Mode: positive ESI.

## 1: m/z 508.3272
104.1074 = 999 [C5H14NO+]
508.3274 = 699 [C28H46NO7+ precursor]
132.1020 = 195 [C6H14NO2+]
86.0970 = 38
472.2445 = 35
470.2460 = 29
Result: [M+H]+ of C28H45NO7; probably CCC=CCC=CCC=CCC=CCC=CCC(=O)OCC(O)COC(OCC[N+](C)(C)C)C(=O)[O-] or a near isomer. Confidence 0.71. Retention time: 9.5 min.
Candidates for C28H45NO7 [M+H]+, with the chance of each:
71% CCC=CCC=CCC=CCC=CCC=CCC(=O)OCC(O)COC(OCC[N+](C)(C)C)C(=O)[O-]
29% something else

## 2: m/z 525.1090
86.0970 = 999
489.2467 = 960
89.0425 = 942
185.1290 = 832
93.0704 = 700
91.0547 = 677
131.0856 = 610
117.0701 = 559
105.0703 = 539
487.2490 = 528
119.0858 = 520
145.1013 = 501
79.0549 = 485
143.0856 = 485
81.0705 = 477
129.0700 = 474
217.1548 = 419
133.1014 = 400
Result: By mass alone: 145.1013 C11H13+, 143.0856 C11H11+, 133.1014 C10H13+, 131.0856 C10H11+, 129.0700 C10H9+, 119.0858 C9H11+, 117.0701 C9H9+, 105.0703 C8H9+, 93.0704 C7H9+, 91.0547 C7H7+, 86.0970 C5H12N+, 81.0705 C6H9+, 79.0549 C6H7+. Possible markers: 91.0547 (benzyl or tropylium), 86.0970 (leucine or isoleucine immonium). No confident formula. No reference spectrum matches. Retention time: 9.6 min.

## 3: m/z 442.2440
315.1587 = 999
361.1643 = 760
393.1931 = 721 [C21H29O7+ (CH7NO lost)]
333.1706 = 651 [C19H25O5+ (C3H11NO3 lost)]
375.1807 = 636 [C21H27O6+ (CH9NO2 lost)]
301.1438 = 626
347.1860 = 605 [C20H27O5+ (C2H9NO3 lost)]
343.1546 = 577 [C20H23O5+ (C2H13NO3 lost)]
283.1335 = 571
241.1229 = 545 [C16H17O2+]
287.1650 = 545
255.1382 = 525
273.1492 = 454
329.1386 = 441 [C19H21O5+ (C3H15NO3 lost)]
227.1431 = 412 [C16H19O+]
269.1183 = 388
213.1272 = 368 [C15H17O+]
407.2086 = 360 [C22H31O7+ (H2O + NH3 lost)]
Result: Ion C22H36NO8+, likely [M+NH4]+ of C22H32O8; structure open. Confidence 0.97. Retention time: 9.6 min.

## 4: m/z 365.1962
287.1642 = 999 [C18H23O3+ (C2H6O3 lost)]
255.1381 = 851 [C17H19O2+ (C3H10O4 lost)]
333.1696 = 827 [C19H25O5+ (CH4O lost)]
309.1260 = 802
227.1432 = 781 [C16H19O+ (C4H10O5 lost)]
365.1963 = 696 [C20H29O6+ precursor]
273.1485 = 659 [C17H21O3+ (C3H8O3 lost)]
213.1279 = 648 [C15H17O+ (C5H12O5 lost)]
157.1013 = 622 [C12H13+]
259.1688 = 615
159.1169 = 605 [C12H15+]
107.0860 = 601 [C8H11+]
305.1752 = 600 [C18H25O4+ (C2H4O2 lost)]
185.1325 = 597 [C14H17+ (C6H12O6 lost)]
119.0857 = 595 [C9H11+]
315.1591 = 589 [C19H23O4+ (CH6O2 lost)]
171.1169 = 566 [C13H15+ (C7H14O6 lost)]
268.2277 = 514
Result: Ion C20H29O6+, likely [M+H]+ of C20H28O6; structure open. Confidence 0.84. Retention time: 9.7 min.

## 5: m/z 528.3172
215.1795 = 999 [C16H23+]
131.0858 = 612 [C10H11+]
133.1013 = 563 [C10H13+]
145.1013 = 562 [C11H13+]
119.0859 = 556 [C9H11+]
105.0704 = 526 [C8H9+]
239.1797 = 517 [C18H23+]
159.1169 = 481 [C12H15+]
173.1327 = 475 [C13H17+]
93.0704 = 461 [C7H9+]
91.0548 = 438 [C7H7+]
257.1901 = 433 [C18H25O+]
95.0861 = 373 [C7H11+]
121.1014 = 373 [C9H13+]
81.0705 = 356 [C6H9+]
107.0860 = 337 [C8H11+]
229.1952 = 328 [C17H25+]
169.1010 = 322 [C13H13+]
Result: Tentative composition C27H46NO9+. Confidence 0.60. Retention time: 9.7 min.

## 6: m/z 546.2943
285.2423 = 999 [C17H33O3+]
211.2056 = 252 [C14H27O+]
95.0860 = 178 [C7H11+]
303.2528 = 119
109.1015 = 109 [C8H13+]
81.0705 = 94 [C6H9+]
85.1017 = 88 [C6H13+]
123.1170 = 66 [C9H15+]
229.2161 = 65 [C14H29O2+]
97.1016 = 62 [C7H13+]
111.1171 = 55 [C8H15+]
83.0861 = 41 [C6H11+]
137.1325 = 41 [C10H17+]
156.1020 = 29
191.0009 = 26
193.1951 = 21
127.0391 = 20
Result: A weak lead: SQMG 14:0, C23H44O11S, [M+NH4]+. Confidence 0.67. Retention time: 9.7 min.

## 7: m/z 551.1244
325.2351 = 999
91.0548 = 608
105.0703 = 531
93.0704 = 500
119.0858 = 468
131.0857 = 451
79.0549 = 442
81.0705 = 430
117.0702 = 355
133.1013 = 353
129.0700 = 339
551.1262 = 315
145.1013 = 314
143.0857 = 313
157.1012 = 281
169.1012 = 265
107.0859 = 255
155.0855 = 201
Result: By mass alone: 169.1012 C13H13+, 157.1012 C12H13+, 155.0855 C12H11+, 145.1013 C11H13+, 143.0857 C11H11+, 133.1013 C10H13+, 131.0857 C10H11+, 129.0700 C10H9+, 119.0858 C9H11+, 117.0702 C9H9+, 107.0859 C8H11+, 105.0703 C8H9+, 93.0704 C7H9+, 91.0548 C7H7+, 81.0705 C6H9+, 79.0549 C6H7+. Possible markers: 91.0548 (benzyl or tropylium). No confident formula. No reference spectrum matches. Retention time: 9.7 min.

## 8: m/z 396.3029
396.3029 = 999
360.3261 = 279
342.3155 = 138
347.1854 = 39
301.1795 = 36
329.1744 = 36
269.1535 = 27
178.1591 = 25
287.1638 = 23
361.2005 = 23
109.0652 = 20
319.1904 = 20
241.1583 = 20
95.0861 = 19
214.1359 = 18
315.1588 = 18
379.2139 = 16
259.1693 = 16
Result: By mass alone: 109.0652 C7H9O+, 95.0861 C7H11+. Candidate ion formulas, none certain: C24H43ClNO+, score 0.14. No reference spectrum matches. Retention time: 9.9 min.

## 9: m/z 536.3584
104.1074 = 999 [C5H14NO+]
536.3583 = 768 [C30H50NO7+ precursor]
132.1021 = 194 [C6H14NO2+]
86.0971 = 47 [C5H12N+]
107.0859 = 33
93.0704 = 30
119.0858 = 29
145.1011 = 26
95.0862 = 26
487.2333 = 24
105.0700 = 24
159.1170 = 24
121.1016 = 23
133.1014 = 22
81.0706 = 21
173.0962 = 20
Result: [M+H]+ of C30H49NO7; probably LDGCC 20:5, CCC=CCC=CCC=CCC=CCC=CCCCC(=O)OCC(O)COC(OCC[N+](C)(C)C)C(=O)[O-] or a near isomer. Confidence 0.77. Retention time: 9.9 min.
Candidates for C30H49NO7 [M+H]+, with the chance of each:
24% LDGCC 20:5, CCC=CCC=CCC=CCC=CCC=CCCCC(=O)OCC(O)COC(OCC[N+](C)(C)C)C(=O)[O-]
76% something else

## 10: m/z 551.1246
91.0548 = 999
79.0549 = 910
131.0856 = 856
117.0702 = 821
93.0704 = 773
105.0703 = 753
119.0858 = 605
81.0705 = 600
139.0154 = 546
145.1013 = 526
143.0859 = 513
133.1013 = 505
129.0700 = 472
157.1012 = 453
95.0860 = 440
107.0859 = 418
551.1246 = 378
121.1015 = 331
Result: By mass alone: 157.1012 C12H13+, 145.1013 C11H13+, 143.0859 C11H11+, 133.1013 C10H13+, 131.0856 C10H11+, 129.0700 C10H9+, 121.1015 C9H13+, 119.0858 C9H11+, 117.0702 C9H9+, 107.0859 C8H11+, 105.0703 C8H9+, 95.0860 C7H11+, 93.0704 C7H9+, 91.0548 C7H7+, 81.0705 C6H9+, 79.0549 C6H7+. Possible markers: 91.0548 (benzyl or tropylium). No confident formula. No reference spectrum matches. Retention time: 9.9 min.

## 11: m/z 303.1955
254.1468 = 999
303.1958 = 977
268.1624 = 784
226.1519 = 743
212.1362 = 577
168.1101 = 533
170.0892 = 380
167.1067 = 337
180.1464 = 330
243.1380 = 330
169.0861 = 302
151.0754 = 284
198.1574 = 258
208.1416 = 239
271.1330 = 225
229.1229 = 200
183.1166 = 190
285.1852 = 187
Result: Tentative composition C19H27O3+. Retention time: 9.9 min.

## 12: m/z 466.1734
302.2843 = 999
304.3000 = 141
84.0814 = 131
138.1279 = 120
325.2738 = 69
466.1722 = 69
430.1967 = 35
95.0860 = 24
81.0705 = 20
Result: By mass alone: 138.1279 C9H16N+, 84.0814 C5H10N+. No confident formula. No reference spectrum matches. Retention time: 10.1 min.

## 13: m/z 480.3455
104.1074 = 999 [C5H14NO+]
480.3442 = 155 [C24H51NO6P+ precursor]
184.0734 = 131 [C5H15NO4P+]
86.0970 = 110 [C5H12N+]
125.0001 = 104 [C2H6O4P+]
Result: Likely the lipid LPC O-16:1 (C24H50NO6P, [M+H]+). Confidence 0.78. Retention time: 10.2 min.

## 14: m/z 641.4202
121.1014 = 999 [C9H13+]
105.0702 = 890 [C8H9+]
549.3577 = 876 [C35H49O5+ (C7H8 lost)]
157.1014 = 836 [C12H13+]
221.1540 = 833 [C14H21O2+]
145.1014 = 813 [C11H13+]
119.0857 = 792 [C9H11+]
107.0859 = 718 [C8H11+]
641.4230 = 691 [C42H57O5+ precursor]
171.1169 = 685 [C13H15+]
203.1431 = 684 [C14H19O+]
133.1013 = 652 [C10H13+]
95.0861 = 641 [C7H11+]
159.1169 = 617 [C12H15+]
215.1432 = 612 [C15H19O+]
93.0705 = 605 [C7H9+]
165.0911 = 581 [C10H13O2+]
149.0962 = 579 [C10H13O+]
Result: Composition C42H57O5+; not identified further. Likely class: Prenol lipids. Confidence 0.95. Retention time: 10.2 min.
Candidates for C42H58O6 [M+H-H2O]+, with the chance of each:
23% Fucoxanthin, CC(=O)OC1CC(C)(C)C(=C=CC(C)=CC=CC(C)=CC=CC=C(C)C=CC=C(C)C(=O)CC23OC2(C)CC(O)CC3(C)C)C(C)(O)C1
77% something else

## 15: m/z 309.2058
221.1172 = 999 [C13H17O3+ (C5H12O lost)]
115.0392 = 886 [C5H7O3+ (C13H22O lost)]
85.0290 = 869 [C4H5O2+]
175.1118 = 340 [C12H15O+ (C6H14O3 lost)]
253.1433 = 183
193.1224 = 157 [C12H17O2+ (C6H12O2 lost)]
87.0446 = 139 [C4H7O2+]
203.1067 = 129
161.0961 = 114 [C11H13O+ (C7H16O3 lost)]
165.0547 = 101 [C9H9O3+ (C9H20O lost)]
309.2069 = 97 [C18H29O4+ precursor]
133.1012 = 85 [C10H13+ (C8H16O4 lost)]
249.1849 = 61 [C16H25O2+ (C2H4O2 lost)]
137.0597 = 44 [C8H9O2+ (C10H20O2 lost)]
179.1066 = 40
277.1796 = 38
119.0857 = 31
133.0649 = 30
Result: Ion C18H29O4+, likely [M+H]+ of C18H28O4; structure open. Confidence 0.84. Retention time: 10.3 min.

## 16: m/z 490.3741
104.1074 = 999 [C5H14NO+]
490.3738 = 898 [C26H52NO7+ precursor]
132.1020 = 202 [C6H14NO2+]
86.0970 = 36
Result: [M+H]+ of C26H51NO7; probably LDGCC 16:0, CCCCCCCCCCCCCCCC(=O)OCC(O)COC(OCC[N+](C)(C)C)C(=O)[O-] or a near isomer. Confidence 0.84. Retention time: 10.3 min.
Candidates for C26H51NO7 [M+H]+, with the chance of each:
84% LDGCC 16:0, CCCCCCCCCCCCCCCC(=O)OCC(O)COC(OCC[N+](C)(C)C)C(=O)[O-]
16% something else

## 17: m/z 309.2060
137.0598 = 999 [C8H9O2+ (C10H20O2 lost)]
277.1801 = 477 [C17H25O3+ (CH4O lost)]
295.1907 = 283 [C17H27O4+ (CH2 lost)]
231.1743 = 170 [C16H23O+ (C2H6O3 lost)]
249.1855 = 138 [C16H25O2+ (C2H4O2 lost)]
111.0444 = 137 [C6H7O2+ (C12H22O2 lost)]
81.0705 = 111 [C6H9+]
147.1169 = 87 [C11H15+ (C7H14O4 lost)]
203.1791 = 86
161.0963 = 82 [C11H13O+ (C7H16O3 lost)]
95.0861 = 75 [C7H11+]
133.1013 = 70 [C10H13+ (C8H16O4 lost)]
175.1116 = 67 [C12H15O+ (C6H14O3 lost)]
213.1647 = 65 [C16H21+ (C2H8O4 lost)]
193.1226 = 64 [C12H17O2+ (C6H12O2 lost)]
107.0861 = 60 [C8H11+]
235.1119 = 54
149.0963 = 51 [C10H13O+ (C8H16O3 lost)]
Result: Ion C18H29O4+, likely [M+H]+ of C18H28O4; structure open. Confidence 0.80. Retention time: 10.7 min.

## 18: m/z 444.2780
144.0656 = 999 [C6H10NO3+]
176.0377 = 808 [C6H10NO3S+]
135.0112 = 334 [C4H7O3S+]
84.0450 = 162 [C4H6NO+]
136.0427 = 150 [C4H10NO2S+]
95.0861 = 130 [C7H11+]
81.0705 = 118 [C6H9+]
107.0859 = 112 [C8H11+]
109.1013 = 110 [C8H13+]
121.1016 = 103 [C9H13+]
105.0701 = 93 [C8H9+]
178.0530 = 89 [C6H12NO3S+]
123.1170 = 84 [C9H15+]
133.1013 = 82 [C10H13+]
147.1168 = 82 [C11H15+]
119.0857 = 76 [C9H11+]
93.0702 = 70 [C7H9+]
159.1172 = 66 [C12H15+]
Result: Tentative composition C23H42NO5S+. This scan alone may not settle the call. Confidence 0.73. Retention time: 10.7 min.

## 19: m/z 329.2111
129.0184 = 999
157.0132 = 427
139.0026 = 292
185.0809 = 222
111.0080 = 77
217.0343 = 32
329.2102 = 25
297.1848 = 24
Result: Composition C21H29O3+; not identified further. This scan alone may not settle the call. Some main peaks are unassigned, so the spectrum may be mixed. Retention time: 10.8 min.

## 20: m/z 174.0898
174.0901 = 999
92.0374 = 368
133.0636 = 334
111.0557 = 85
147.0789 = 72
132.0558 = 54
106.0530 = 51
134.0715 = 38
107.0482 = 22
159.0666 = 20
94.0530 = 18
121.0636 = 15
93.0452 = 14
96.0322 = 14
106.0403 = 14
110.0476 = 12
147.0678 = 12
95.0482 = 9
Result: Mass differences fit HCN to 147.0789. By mass alone: 134.0715 C7H8N3+, 132.0558 C7H6N3+. No confident formula. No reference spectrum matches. Retention time: 11.1 min.

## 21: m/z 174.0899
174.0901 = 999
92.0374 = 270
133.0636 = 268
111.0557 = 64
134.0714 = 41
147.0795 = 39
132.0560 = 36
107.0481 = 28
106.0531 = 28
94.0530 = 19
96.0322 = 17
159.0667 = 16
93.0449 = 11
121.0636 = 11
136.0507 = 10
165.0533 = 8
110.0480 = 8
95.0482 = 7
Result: Mass differences fit HCN to 147.0795. By mass alone: 134.0714 C7H8N3+, 132.0560 C7H6N3+. No confident formula. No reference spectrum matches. Retention time: 11.2 min.

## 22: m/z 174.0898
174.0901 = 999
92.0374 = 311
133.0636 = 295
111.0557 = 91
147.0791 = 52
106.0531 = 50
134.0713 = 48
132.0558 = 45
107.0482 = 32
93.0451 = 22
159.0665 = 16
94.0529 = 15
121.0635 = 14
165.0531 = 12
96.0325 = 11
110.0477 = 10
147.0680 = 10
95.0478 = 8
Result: Mass differences fit HCN to 147.0791. By mass alone: 134.0713 C7H8N3+, 132.0558 C7H6N3+. No confident formula. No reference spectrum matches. Retention time: 11.3 min.

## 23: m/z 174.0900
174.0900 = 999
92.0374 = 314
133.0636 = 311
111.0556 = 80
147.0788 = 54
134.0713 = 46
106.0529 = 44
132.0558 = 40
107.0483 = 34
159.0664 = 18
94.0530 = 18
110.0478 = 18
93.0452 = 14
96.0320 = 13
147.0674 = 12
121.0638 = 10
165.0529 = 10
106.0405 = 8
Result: Mass differences fit HCN to 147.0788. By mass alone: 134.0713 C7H8N3+, 132.0558 C7H6N3+. No confident formula. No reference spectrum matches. Retention time: 11.5 min.

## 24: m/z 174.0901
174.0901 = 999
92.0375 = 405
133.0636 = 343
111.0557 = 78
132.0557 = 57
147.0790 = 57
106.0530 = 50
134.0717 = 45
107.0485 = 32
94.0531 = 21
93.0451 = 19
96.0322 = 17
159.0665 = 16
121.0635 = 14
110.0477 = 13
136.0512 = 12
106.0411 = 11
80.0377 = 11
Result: Mass differences fit HCN to 147.0790. By mass alone: 134.0717 C7H8N3+, 132.0557 C7H6N3+. No confident formula. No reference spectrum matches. Retention time: 11.6 min.

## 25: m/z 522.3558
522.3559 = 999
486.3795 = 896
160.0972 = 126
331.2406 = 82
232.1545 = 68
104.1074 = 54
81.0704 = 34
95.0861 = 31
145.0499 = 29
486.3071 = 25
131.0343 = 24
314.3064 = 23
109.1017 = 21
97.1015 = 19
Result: Mass differences fit HCl to 486.3795. By mass alone: 160.0972 C7H14NO3+, 104.1074 C5H14NO+. No confident formula. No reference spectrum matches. Retention time: 11.6 min.

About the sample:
Source given for the study: environmental samples
MS platform: Q Exactive
Preparation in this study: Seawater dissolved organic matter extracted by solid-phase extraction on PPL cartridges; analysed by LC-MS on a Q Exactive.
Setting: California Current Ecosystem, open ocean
Material: seawater dissolved organic matter
Extract: solid-phase extraction, PPL cartridge
Project: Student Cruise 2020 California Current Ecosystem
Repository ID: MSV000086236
